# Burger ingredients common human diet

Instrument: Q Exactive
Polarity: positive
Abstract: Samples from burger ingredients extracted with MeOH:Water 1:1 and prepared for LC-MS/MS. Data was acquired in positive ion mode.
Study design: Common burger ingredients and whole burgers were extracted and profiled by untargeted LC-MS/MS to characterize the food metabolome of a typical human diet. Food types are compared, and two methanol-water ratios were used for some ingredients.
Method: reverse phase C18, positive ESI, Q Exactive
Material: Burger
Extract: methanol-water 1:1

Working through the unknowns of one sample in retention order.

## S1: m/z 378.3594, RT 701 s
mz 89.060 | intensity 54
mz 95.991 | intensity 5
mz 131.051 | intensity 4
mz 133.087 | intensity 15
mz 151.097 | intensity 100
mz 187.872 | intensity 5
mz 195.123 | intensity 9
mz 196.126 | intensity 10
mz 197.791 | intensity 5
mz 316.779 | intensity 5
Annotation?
Tentative composition C21H48NO4+. Estimated probability 0.62.
Candidates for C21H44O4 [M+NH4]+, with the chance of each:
- 0.47 2-[2-(2-pentadecoxyethoxy)ethoxy]ethanol, CCCCCCCCCCCCCCCOCCOCCOCCO
- 0.53 something else
Peaks:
- 151.097 = C6H15O4+

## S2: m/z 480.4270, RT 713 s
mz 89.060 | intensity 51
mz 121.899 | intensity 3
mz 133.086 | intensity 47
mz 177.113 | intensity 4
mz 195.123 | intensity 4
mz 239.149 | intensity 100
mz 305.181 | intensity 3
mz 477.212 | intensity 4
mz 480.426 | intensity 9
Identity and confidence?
Tentatively 2-[2-[2-[2-(2-hexadecoxyethoxy)ethoxy]ethoxy]ethoxy]ethanol, CCCCCCCCCCCCCCCCOCCOCCOCCOCCOCCO or a related isomer (C26H54O6, [M+NH4]+). Estimated probability 0.55.
Candidates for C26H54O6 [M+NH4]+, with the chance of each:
- 0.55 2-[2-[2-[2-(2-hexadecoxyethoxy)ethoxy]ethoxy]ethoxy]ethanol, CCCCCCCCCCCCCCCCOCCOCCOCCOCCOCCO
- 0.04 CCCCCCCCCCCCCCC(C)OCCOCCOCCOCCOCCO (in silico)
- 0.41 something else
Peaks:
- 195.123 = C8H19O5+
- 239.149 = C10H23O6+
- 480.426 = precursor

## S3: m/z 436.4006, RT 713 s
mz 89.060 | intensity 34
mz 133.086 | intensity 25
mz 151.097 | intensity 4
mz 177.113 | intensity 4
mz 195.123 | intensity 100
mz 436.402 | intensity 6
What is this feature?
Tentatively 2-[2-[2-(2-hexadecoxyethoxy)ethoxy]ethoxy]ethanol, CCCCCCCCCCCCCCCCOCCOCCOCCOCCO or a related isomer (C24H50O5, [M+NH4]+). Estimated probability 0.52.
Candidates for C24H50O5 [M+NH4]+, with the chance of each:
- 0.52 2-[2-[2-(2-hexadecoxyethoxy)ethoxy]ethoxy]ethanol, CCCCCCCCCCCCCCCCOCCOCCOCCOCCO
- 0.48 something else
Peaks:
- 195.123 = C8H19O5+
- 436.402 = precursor

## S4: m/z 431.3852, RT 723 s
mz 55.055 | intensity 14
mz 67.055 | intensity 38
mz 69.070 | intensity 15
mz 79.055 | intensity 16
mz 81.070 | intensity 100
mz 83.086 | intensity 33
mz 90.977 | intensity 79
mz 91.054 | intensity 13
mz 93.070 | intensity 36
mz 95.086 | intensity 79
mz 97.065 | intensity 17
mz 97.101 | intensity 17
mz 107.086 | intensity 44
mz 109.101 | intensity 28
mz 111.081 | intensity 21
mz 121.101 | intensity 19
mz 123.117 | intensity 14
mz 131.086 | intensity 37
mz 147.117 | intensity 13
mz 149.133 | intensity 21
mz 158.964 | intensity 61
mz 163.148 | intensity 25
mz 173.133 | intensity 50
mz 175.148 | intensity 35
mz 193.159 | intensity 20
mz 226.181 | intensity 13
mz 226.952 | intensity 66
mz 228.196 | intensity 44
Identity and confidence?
No formula scored well. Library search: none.

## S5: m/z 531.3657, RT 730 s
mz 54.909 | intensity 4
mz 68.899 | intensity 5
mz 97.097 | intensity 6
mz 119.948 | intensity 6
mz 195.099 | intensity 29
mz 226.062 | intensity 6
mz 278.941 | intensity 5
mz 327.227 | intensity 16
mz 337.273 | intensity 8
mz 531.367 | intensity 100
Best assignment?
Tentative composition C30H52NaO6+.

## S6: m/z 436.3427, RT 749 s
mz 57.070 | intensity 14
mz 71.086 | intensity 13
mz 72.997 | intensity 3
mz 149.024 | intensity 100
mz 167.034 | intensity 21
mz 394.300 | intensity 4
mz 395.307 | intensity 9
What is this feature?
Ion C26H46NO4+, likely [M+NH4]+ of C26H42O4; structure open. Estimated probability 0.91.
Candidates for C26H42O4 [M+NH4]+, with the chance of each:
- 0.11 Dinonyl phthalate, CCCCCCCCCOC(=O)c1ccccc1C(=O)OCCCCCCCCC
- 0.05 Octyl decyl phthalate, CCCCCCCCCCOC(=O)c1ccccc1C(=O)OCCCCCCCC
- 0.04 1-O-heptyl 2-O-undecyl benzene-1,2-dicarboxylate, CCCCCCCCCCCOC(=O)c1ccccc1C(=O)OCCCCCCC
- 0.03 bis(2-ethylheptyl) benzene-1,2-dicarboxylate, CCCCCC(CC)COC(=O)c1ccccc1C(=O)OCC(CC)CCCCC
- 0.77 something else
Peaks:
- 57.070 = C4H9+
- 71.086 = C5H11+
- 149.024 = C8H5O3+
- 167.034 = C8H7O4+

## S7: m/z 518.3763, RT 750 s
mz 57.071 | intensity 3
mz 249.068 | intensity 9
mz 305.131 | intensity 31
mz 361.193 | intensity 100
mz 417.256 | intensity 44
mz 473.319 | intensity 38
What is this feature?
Neutral losses: C2H7N to 473.319. Formula candidates: C31H53NO3P+ 0.18. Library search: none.

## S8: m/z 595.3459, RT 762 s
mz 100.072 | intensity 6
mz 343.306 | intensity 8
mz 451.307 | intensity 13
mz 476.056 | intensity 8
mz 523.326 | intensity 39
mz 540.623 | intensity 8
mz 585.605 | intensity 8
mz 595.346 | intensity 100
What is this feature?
Tentative composition C30H52NaO10+. Estimated probability 0.72.
Candidates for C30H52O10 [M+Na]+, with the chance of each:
- 0.22 CC(C)CCCCCCCCCCCCCCC(=O)OC(C)C(=O)OC(C)C(=O)OC(C)C(=O)OC(C)C(=O)O
- 0.78 something else
Peaks:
- 451.307 = C26H43O6+
- 595.346 = precursor

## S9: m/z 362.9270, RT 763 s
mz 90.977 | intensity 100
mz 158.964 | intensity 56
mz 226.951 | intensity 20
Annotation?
Reads as inorganic or metal-containing ion. Estimated probability 0.80.

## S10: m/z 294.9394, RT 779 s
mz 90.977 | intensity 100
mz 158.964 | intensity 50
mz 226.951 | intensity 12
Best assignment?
Reads as inorganic or metal-containing ion. Estimated probability 0.80.

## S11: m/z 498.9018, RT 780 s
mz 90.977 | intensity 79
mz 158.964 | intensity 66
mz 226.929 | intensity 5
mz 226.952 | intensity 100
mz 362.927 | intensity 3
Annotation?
Reads as salt cluster ion (C7H3O10F6Na6+). Estimated probability 0.96.

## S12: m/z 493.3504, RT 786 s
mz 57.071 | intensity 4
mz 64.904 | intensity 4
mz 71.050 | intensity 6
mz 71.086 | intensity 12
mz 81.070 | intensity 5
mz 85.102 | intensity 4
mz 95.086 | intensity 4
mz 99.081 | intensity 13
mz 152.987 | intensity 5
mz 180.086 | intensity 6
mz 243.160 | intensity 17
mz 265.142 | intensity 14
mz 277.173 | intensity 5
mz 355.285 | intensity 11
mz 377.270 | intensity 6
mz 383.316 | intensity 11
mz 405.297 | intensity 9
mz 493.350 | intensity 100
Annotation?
Tentative composition C27H50NaO6+.
Peaks:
- 57.071 = C4H9+
- 71.050 = C4H7O+
- 71.086 = C5H11+
- 81.070 = C6H9+
- 85.102 = C6H13+
- 95.086 = C7H11+
- 99.081 = C6H11O+
- 243.160 = C13H23O4+
- 265.142 = C13H22NaO4+
- 355.285 = C21H39O4+
- 383.316 = C23H43O4+
- 493.350 = precursor

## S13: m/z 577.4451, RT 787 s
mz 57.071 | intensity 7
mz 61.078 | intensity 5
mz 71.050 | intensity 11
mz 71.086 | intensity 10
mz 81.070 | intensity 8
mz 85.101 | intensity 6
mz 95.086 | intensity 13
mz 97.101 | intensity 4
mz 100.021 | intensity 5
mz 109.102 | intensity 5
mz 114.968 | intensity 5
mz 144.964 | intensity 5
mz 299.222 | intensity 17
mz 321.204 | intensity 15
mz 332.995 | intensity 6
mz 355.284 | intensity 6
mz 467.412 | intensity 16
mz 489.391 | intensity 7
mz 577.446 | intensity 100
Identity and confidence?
Tentative composition C33H62NaO6+.
Peaks:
- 57.071 = C4H9+
- 71.050 = C4H7O+
- 71.086 = C5H11+
- 81.070 = C6H9+
- 85.101 = C6H13+
- 95.086 = C7H11+
- 97.101 = C7H13+
- 109.102 = C8H13+
- 299.222 = C17H31O4+
- 321.204 = C17H30NaO4+
- 577.446 = precursor

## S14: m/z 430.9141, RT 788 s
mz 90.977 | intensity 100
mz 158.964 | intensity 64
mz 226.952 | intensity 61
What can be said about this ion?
Reads as salt cluster ion (C6H6O12Na7+). Estimated probability 0.84.

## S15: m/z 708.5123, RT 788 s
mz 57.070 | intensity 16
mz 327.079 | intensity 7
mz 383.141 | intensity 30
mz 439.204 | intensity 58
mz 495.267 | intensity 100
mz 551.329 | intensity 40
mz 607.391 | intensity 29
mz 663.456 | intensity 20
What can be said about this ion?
Neutral losses: C2H7N to 663.456. Formula candidates: C44H71NO4P+ 0.19. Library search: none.

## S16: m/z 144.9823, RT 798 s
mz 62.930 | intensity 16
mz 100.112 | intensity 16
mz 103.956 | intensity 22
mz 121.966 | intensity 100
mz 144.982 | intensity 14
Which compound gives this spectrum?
Reads as inorganic or metal-containing ion. Estimated probability 0.80.

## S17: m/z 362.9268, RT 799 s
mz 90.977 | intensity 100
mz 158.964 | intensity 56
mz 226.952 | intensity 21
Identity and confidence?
Reads as inorganic or metal-containing ion. Estimated probability 0.80.

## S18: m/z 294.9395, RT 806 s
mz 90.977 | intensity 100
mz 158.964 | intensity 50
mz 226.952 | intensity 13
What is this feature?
Reads as inorganic or metal-containing ion. Estimated probability 0.80.

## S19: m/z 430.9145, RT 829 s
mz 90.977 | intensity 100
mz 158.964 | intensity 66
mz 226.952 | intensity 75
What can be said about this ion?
Reads as salt cluster ion (C6H6O12Na7+). Estimated probability 0.84.
